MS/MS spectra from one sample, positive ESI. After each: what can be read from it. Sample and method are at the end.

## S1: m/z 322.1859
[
(157.0497, 100) = C7H9O4+ (loss of C7H19NO3)
(203.0909, 18)
(154.1226, 18) = C9H16NO+ (loss of C5H12O6)
(304.1919, 15)
(112.1124, 13)
(305.1393, 10)
(305.1753, 8)
(89.0604, 7) = C4H9O2+
(113.0601, 7) = C6H9O2+
(287.1283, 7)
(287.1650, 6)
(121.0653, 6) = C8H9O+
(133.0496, 6) = C5H9O4+ (loss of C9H19NO3)
(259.1333, 6)
(115.0758, 6) = C6H11O2+
(304.1595, 5)
(129.0185, 5) = C5H5O4+ (loss of C9H23NO3)
(133.1017, 5) = C10H13+ (loss of C4H15NO7)
(107.0860, 5) = C8H11+
(99.0447, 4) = C5H7O2+
(93.0704, 4)
(124.0760, 4)
(173.0962, 4)
(220.1346, 4)
(101.0604, 4)
(269.1540, 4)
(157.0860, 3)
(286.1833, 3)
]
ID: Tentative composition C14H28NO7+. Confidence 0.62. Retention time: 7.4 min.

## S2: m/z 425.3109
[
(117.0913, 100) = C6H13O2+
(175.1329, 29) = C9H19O3+
(115.0755, 15) = C6H11O2+
(121.1015, 10) = C9H13+
(390.1991, 10)
(107.0860, 10) = C8H11+
(109.1016, 9) = C8H13+
(95.0861, 9) = C7H11+
(119.0861, 8) = C9H11+
(95.0496, 8) = C6H7O+
(233.1751, 7) = C12H25O4+ (loss of C9H20O4)
(97.0653, 7) = C6H9O+
(105.0703, 7) = C8H9+
(149.0963, 7) = C10H13O+
(99.0811, 7) = C6H11O+
(157.1012, 7) = C12H13+
(161.0963, 6) = C11H13O+
(123.0808, 6) = C8H11O+
(163.0758, 6) = C10H11O2+
(125.0964, 6) = C8H13O+
(99.0447, 6) = C5H7O2+
(379.8101, 6)
(133.1005, 6)
(109.0650, 6) = C7H9O+
(135.0810, 6) = C9H11O+
(189.0914, 5) = C12H13O2+
(93.0704, 5) = C7H9+
(137.0966, 5) = C9H13O+
]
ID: [M+H]+ of C21H44O8; probably PPG (7), CC(O)COC(C)COC(C)COC(C)COC(C)COC(C)COC(C)CO or a near isomer. Likely class: Organooxygen compounds. Confidence 0.80. Retention time: 7.4 min.
Ranked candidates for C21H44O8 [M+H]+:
  PPG (7), CC(O)COC(C)COC(C)COC(C)COC(C)COC(C)COC(C)CO: 0.29
  CC(O)COCC(C)OCC(C)OCC(C)OCC(C)OCC(C)OCC(C)O: 0.05
  OCCCOCCCOCCCOCCCOCCCOCCCOCCCO: 0.04
  not listed: 0.62

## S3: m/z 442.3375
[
(117.0913, 100) = C6H13O2+
(175.1330, 41) = C9H19O3+
(233.1747, 15) = C12H25O4+
(115.0757, 12) = C6H11O2+
(425.3112, 11) = C21H45O8+ (loss of NH3)
(251.1853, 6) = C12H27O5+ (loss of C9H21NO3)
(99.0810, 5) = C6H11O+
(101.0964, 3)
(99.0446, 3)
(291.2173, 2)
(97.0653, 2)
(309.2271, 1)
(367.2702, 1)
(89.0602, 1)
(135.1019, 1)
(81.0705, 1)
(193.1435, 1)
]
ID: [M+NH4]+ of C21H44O8, probably PPG (7), CC(O)COC(C)COC(C)COC(C)COC(C)COC(C)COC(C)CO. Likely class: Organooxygen compounds. Confidence 0.76. Retention time: 7.4 min.
Ranked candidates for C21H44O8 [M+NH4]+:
  PPG (7), CC(O)COC(C)COC(C)COC(C)COC(C)COC(C)COC(C)CO: 0.76
  CC(O)COCC(C)OCC(C)OCC(C)OCC(C)OCC(C)OCC(C)O: 0.04
  not listed: 0.20

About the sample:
Source given for the study: environmental samples
Mass spectrometer: Q Exactive
Preparation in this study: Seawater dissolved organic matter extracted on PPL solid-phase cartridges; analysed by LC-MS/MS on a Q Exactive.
Extract: PPL solid phase extraction
Setting: coastal survey (SMART)
Material: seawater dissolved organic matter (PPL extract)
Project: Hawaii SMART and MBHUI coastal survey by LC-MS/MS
